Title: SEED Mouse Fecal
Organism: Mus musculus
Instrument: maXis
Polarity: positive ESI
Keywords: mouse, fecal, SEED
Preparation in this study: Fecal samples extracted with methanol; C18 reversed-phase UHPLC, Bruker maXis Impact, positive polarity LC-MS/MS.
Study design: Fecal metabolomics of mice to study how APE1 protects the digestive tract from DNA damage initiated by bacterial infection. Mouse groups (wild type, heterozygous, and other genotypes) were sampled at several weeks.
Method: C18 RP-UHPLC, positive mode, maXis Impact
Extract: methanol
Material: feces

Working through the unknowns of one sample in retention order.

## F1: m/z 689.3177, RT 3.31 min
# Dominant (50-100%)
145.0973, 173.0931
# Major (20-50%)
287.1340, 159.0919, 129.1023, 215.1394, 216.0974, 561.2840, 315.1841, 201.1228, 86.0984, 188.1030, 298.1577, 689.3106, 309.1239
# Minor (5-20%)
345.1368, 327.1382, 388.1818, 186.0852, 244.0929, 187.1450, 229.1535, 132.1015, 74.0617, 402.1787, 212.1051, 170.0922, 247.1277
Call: Small ions: 173.0931 C7H13N2O3+, 159.0919 C10H11N2+, 145.0973 C6H13N2O2+. Possible markers: 159.0919 (tryptophan immonium).

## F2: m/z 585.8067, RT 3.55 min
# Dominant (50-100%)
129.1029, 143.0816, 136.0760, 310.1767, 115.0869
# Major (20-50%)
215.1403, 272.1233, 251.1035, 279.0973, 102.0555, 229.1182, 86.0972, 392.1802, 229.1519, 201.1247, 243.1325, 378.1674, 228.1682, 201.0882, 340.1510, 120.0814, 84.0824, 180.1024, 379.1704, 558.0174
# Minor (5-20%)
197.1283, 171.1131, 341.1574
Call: Small ions: 143.0816 C6H11N2O2+, 136.0760 C8H10NO+, 129.1029 C6H13N2O+, 120.0814 C8H10N+, 115.0869 C5H11N2O+, 102.0555 C4H8NO2+, 86.0972 C5H12N+. Possible markers: 136.0760 (tyrosine immonium), 120.0814 (phenylalanine immonium), 86.0972 (leucine or isoleucine immonium).

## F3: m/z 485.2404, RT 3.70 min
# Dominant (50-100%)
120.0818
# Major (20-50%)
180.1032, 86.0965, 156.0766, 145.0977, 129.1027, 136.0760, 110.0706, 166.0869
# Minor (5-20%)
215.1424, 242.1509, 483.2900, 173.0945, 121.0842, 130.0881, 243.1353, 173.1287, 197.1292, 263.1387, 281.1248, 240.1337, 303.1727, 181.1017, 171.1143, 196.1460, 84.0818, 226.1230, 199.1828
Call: Small ions: 145.0977 C6H13N2O2+, 136.0760 C8H10NO+, 129.1027 C6H13N2O+, 86.0965 C5H12N+. Possible markers: 136.0760 (tyrosine immonium), 86.0965 (leucine or isoleucine immonium).

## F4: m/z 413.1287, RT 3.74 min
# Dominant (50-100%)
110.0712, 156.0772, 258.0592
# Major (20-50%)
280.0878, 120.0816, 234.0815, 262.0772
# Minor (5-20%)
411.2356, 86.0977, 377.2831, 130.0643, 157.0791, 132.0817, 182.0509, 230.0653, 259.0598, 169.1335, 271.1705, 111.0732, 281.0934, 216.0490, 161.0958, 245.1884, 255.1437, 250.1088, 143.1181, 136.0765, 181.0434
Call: Small ions: 156.0772 C6H10N3O2+, 143.1181 C7H15N2O+, 136.0765 C8H10NO+, 132.0817 C9H10N+, 120.0816 C8H10N+, 110.0712 C5H8N3+. Possible markers: 120.0816 (phenylalanine immonium), 110.0712 (histidine immonium).

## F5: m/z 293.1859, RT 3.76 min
# Dominant (50-100%)
120.0813 [C8H10N+]
# Minor (5-20%)
136.0762 [C8H10NO+], 86.0965 [C5H12N+], 180.1005, 121.0853, 93.0679, 123.0803 [C8H11O+], 121.0644 [C8H9O+], 105.0704 [C8H9+], 120.0446 [C7H6NO+], 95.0853 [C7H11+], 205.1362, 179.0703 [C10H11O3+], 103.0565, 121.1023 [C9H13+], 137.0591, 92.0502 [C6H6N+], 107.0867 [C8H11+], 131.0492 [C9H7O+], 181.1056, 237.1128, 84.0801 [C5H10N+], 110.0709, 249.1587, 79.0571, 166.1241 [C10H16NO+], 123.0443, 175.1176
Call: Ion C16H25N2O3+, likely [M+H]+ of C16H24N2O3; structure open. Class: Carboxylic acids and derivatives. Confidence 0.81.
Possible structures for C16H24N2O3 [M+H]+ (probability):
- COC(=O)C(Cc1ccccc1)NC(=O)C(N)CC(C)C (0.39)
- COC(=O)C(CC(C)C)NC(=O)C(N)Cc1ccccc1 (0.17)
- something else (0.44)

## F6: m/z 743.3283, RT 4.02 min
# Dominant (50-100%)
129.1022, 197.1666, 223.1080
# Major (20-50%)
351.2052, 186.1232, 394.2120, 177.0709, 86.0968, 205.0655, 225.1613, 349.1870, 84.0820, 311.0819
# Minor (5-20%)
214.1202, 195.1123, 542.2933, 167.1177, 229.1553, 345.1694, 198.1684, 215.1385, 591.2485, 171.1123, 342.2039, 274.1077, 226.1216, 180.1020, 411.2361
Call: Small ions: 86.0968 C5H12N+. Possible markers: 86.0968 (leucine or isoleucine immonium).

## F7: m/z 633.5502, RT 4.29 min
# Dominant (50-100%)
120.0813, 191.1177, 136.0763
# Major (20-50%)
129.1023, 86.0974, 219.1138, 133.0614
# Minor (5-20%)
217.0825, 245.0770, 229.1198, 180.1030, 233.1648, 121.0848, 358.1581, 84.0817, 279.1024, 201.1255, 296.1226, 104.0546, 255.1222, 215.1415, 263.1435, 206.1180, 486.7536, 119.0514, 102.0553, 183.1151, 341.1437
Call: Small ions: 136.0763 C8H10NO+, 129.1023 C6H13N2O+, 120.0813 C8H10N+, 102.0553 C4H8NO2+. Possible markers: 136.0763 (tyrosine immonium), 120.0813 (phenylalanine immonium).

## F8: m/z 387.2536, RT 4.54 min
# Dominant (50-100%)
353.2480, 270.1996 [C19H26O+•], 252.1882 [C19H24+•]
# Major (20-50%)
211.1496 [C16H19+], 371.2592, 253.1955 [C19H25+], 157.0993, 335.2363, 145.1010 [C11H13+], 199.1487 [C15H19+], 197.1330 [C15H17+], 95.0858 [C7H11+], 213.1639 [C16H21+], 119.0861 [C9H11+], 223.1480 [C17H19+], 169.1019 [C13H13+]
# Minor (5-20%)
271.2041, 133.1023 [C10H13+], 155.0878, 237.1659, 143.0879, 255.1770, 317.2265, 173.1337 [C13H17+], 227.1438 [C16H19O+], 147.1160, 225.1632, 161.1323 [C12H17+]
Call: Ion formula probably C24H35O4+. Confidence 0.75.

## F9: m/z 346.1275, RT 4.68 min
# Dominant (50-100%)
293.2113, 275.2008
# Major (20-50%)
121.1021 [C9H13+], 109.1016 [C8H13+], 147.1169 [C11H15+], 95.0857 [C7H11+], 93.0708 [C7H9+], 294.2131, 133.1014 [C10H13+]
# Minor (5-20%)
135.1178 [C10H15+], 81.0714, 107.0860 [C8H11+], 149.0969 [C10H13O+], 159.1175 [C12H15+], 177.1274 [C12H17O+], 145.1013 [C11H13+], 131.0858 [C10H11+], 247.2063, 119.0869 [C9H11+], 265.2175, 161.1331 [C12H17+], 216.0505 [C8H10NO6+], 257.1901, 173.1318, 276.2046, 153.0923 [C9H13O2+], 163.1134, 91.0549 [C7H7+]
Call: Ion formula probably C18H20NO6+. This spectrum alone may not be enough to confirm it. Confidence 0.59.

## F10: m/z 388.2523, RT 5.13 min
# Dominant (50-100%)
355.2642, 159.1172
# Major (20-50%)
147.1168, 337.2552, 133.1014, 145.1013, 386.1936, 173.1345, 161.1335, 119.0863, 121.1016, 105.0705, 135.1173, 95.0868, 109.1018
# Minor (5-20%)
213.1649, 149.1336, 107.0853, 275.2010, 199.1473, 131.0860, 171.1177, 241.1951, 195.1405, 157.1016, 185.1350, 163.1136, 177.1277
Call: Small ions: 171.1177 C13H15+, 161.1335 C12H17+, 159.1172 C12H15+, 157.1016 C12H13+, 149.1336 C11H17+, 147.1168 C11H15+, 145.1013 C11H13+, 135.1173 C10H15+, 133.1014 C10H13+, 131.0860 C10H11+, 121.1016 C9H13+, 119.0863 C9H11+, 109.1018 C8H13+, 107.0853 C8H11+, 105.0705 C8H9+.

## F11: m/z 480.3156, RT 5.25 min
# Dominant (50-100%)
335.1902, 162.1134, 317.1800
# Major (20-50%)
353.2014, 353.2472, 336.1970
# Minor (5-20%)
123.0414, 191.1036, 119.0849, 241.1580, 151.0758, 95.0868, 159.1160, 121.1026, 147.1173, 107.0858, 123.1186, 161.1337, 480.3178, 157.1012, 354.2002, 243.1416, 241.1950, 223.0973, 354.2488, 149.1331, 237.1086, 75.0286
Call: Ion formula probably C27H46NO4S+. This spectrum alone may not be enough to confirm it.

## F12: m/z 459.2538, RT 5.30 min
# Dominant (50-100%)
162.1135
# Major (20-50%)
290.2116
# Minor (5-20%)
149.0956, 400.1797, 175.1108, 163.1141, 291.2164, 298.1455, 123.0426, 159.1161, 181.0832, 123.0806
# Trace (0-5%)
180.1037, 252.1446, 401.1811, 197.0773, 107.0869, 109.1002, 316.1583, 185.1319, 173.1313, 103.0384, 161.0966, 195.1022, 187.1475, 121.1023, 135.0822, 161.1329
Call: Small ions: 162.1135 C7H16NO3+, 123.0806 C8H11O+.

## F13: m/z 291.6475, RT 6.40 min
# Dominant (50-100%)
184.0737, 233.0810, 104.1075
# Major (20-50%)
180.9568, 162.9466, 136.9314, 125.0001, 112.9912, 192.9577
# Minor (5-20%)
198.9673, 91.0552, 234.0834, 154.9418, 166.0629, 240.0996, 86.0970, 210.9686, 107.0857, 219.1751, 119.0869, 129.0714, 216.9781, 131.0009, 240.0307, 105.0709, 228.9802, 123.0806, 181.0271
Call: Small ions: 86.0970 C5H12N+.

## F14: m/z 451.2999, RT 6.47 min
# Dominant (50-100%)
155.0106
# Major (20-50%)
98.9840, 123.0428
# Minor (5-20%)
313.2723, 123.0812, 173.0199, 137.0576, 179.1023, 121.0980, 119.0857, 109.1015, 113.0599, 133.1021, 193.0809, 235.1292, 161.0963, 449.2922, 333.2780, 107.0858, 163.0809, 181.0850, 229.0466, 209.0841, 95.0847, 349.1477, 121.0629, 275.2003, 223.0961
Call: Small ions: 133.1021 C10H13+, 123.0812 C8H11O+, 121.0980 C4H13N2O2+, 119.0857 C9H11+, 113.0599 C6H9O2+, 109.1015 C8H13+, 107.0858 C8H11+.

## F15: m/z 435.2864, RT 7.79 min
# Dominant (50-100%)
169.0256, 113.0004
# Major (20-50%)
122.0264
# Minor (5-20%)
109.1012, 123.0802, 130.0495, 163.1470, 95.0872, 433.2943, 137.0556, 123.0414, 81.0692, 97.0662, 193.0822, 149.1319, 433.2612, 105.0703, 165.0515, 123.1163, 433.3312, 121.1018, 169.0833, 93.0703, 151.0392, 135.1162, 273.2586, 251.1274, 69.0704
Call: Small ions: 121.1018 C9H13+, 109.1012 C8H13+, 105.0703 C8H9+, 93.0703 C7H9+, 69.0704 C5H9+.

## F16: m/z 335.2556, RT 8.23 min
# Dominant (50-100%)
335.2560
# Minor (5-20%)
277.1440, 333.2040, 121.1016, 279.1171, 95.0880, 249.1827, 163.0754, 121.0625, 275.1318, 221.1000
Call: The ion is C19H36NaO3+. This ion alone may not settle the call.
